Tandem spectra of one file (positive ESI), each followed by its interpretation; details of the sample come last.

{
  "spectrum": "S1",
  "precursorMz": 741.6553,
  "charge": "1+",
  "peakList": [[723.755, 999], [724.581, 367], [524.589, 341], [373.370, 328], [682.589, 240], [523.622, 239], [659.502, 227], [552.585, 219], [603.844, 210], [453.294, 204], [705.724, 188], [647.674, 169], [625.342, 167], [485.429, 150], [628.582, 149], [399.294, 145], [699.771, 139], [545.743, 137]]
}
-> Best ion formula, uncertain: C44H89N2O4S+. Another ion of the same compound would help confirm this. Retention time: 1633 s.

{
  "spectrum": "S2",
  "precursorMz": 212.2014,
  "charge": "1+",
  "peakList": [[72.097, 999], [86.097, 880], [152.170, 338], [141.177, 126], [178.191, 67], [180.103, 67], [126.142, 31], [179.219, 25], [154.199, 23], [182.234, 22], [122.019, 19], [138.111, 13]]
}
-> Best ion formula, uncertain: C13H26NO+. A better scan would help confirm this. Much of the strong signal is not assigned to this ion. Retention time: 1634 s.

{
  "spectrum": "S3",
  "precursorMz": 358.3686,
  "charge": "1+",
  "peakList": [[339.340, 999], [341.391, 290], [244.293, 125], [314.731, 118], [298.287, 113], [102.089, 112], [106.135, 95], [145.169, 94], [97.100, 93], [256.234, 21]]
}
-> Best ion formula, uncertain: C22H48NO2+. Much of the strong signal is not assigned to this ion. Retention time: 1642 s.

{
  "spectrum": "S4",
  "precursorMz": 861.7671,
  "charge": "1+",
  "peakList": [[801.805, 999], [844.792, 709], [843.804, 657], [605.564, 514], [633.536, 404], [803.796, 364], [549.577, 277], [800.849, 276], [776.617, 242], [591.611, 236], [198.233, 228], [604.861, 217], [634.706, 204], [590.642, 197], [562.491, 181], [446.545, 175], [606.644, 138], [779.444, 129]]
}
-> Best ion formula, uncertain: C53H101N2O6+. Another ion of the same compound would help confirm this. Retention time: 1642 s.

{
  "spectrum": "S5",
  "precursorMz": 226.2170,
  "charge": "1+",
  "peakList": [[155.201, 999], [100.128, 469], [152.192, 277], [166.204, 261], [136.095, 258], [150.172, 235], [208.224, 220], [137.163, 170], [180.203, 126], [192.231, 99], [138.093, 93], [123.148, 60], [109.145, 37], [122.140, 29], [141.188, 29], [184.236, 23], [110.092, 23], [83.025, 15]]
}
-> Best ion formula, uncertain: C14H28NO+. A better scan would help confirm this. Much of the strong signal is not assigned to this ion. Retention time: 1645 s.

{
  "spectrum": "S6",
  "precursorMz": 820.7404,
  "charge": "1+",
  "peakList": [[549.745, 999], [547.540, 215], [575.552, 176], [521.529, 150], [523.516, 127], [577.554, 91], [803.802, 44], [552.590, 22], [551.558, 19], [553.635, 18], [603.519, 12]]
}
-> Best ion formula, uncertain: C51H98NO6+. Much of the strong signal is not assigned to this ion. Retention time: 1646 s.

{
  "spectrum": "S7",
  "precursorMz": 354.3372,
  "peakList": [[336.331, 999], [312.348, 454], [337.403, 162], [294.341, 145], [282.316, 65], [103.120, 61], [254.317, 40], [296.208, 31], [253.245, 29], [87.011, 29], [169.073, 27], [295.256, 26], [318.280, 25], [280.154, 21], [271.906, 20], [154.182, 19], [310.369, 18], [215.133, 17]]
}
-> Best ion formula, uncertain: C22H44NO2+. Retention time: 1647 s.

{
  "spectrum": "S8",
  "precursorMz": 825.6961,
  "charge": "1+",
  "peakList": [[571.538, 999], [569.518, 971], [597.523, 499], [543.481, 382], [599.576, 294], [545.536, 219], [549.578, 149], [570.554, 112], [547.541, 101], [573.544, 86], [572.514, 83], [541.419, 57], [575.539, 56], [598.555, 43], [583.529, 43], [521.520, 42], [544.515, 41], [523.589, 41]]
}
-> Composition C51H94NaO6+; not identified further. A better scan would help confirm this. Retention time: 1650 s.

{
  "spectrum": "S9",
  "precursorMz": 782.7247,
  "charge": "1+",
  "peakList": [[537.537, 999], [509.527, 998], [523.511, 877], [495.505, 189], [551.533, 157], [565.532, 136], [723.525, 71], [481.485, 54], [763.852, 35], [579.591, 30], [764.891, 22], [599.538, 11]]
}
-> Composition C48H96NO6+; not identified further. A better scan would help confirm this. Retention time: 1656 s.

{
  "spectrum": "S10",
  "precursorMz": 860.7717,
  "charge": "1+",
  "peakList": [[561.491, 999], [589.519, 907, "C38H69O4+"], [575.512, 865], [843.691, 399], [563.546, 180], [603.535, 136, "C39H71O4+"], [587.503, 135, "C38H67O4+"], [601.588, 113], [547.450, 65], [825.730, 39], [573.566, 36], [615.508, 34], [617.523, 27], [591.595, 26], [577.584, 23], [549.503, 23], [605.573, 20], [537.476, 18]]
}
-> Composition C54H102NO6+; not identified further. Class: Glycerolipids. Estimated probability 1.00. Retention time: 1656 s.

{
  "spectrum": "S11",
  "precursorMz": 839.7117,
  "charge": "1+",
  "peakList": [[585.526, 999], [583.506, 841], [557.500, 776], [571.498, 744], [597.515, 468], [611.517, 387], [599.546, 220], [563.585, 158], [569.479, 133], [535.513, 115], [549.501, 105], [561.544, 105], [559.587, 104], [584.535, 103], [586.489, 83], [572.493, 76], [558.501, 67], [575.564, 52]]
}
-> Composition C52H96NaO6+; not identified further. Another ion of the same compound would help confirm this. Retention time: 1658 s.

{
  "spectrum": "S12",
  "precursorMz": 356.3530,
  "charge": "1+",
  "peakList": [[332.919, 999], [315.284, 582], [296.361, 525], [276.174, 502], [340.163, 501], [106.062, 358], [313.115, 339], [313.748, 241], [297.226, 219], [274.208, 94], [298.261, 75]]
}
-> Best ion formula, uncertain: C22H46NO2+. Much of the strong signal is not assigned to this ion. Retention time: 1659 s.

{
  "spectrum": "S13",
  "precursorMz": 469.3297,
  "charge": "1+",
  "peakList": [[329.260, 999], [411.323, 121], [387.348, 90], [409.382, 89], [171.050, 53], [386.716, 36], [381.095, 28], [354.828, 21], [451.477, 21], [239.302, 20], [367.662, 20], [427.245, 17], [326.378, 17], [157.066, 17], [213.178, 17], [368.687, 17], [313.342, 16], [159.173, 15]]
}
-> Best ion formula, uncertain: C28H46NaO4+. A better scan would help confirm this. Much of the strong signal is not assigned to this ion. Retention time: 1661 s.

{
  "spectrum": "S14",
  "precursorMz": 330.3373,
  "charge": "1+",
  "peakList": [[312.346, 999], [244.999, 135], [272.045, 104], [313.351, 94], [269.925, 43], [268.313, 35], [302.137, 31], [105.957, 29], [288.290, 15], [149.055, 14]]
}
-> Composition C20H44NO2+; not identified further. Much of the strong signal is not assigned to this ion. Retention time: 1661 s.

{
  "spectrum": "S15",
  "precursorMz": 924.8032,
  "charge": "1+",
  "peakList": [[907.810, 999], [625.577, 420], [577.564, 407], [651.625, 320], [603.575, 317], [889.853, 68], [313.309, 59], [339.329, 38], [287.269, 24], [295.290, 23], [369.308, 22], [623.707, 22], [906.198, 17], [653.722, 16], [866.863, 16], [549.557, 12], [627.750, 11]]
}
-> Composition C59H106NO6+; not identified further. A better scan would help confirm this. Retention time: 1662 s.

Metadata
Species: Homo sapiens
Mass spectrometer: LTQ Orbitrap Velos
Strain: HEK293T
Time: 48 h
Material: cells
Treatment: viral protein orf8 plasmid
Data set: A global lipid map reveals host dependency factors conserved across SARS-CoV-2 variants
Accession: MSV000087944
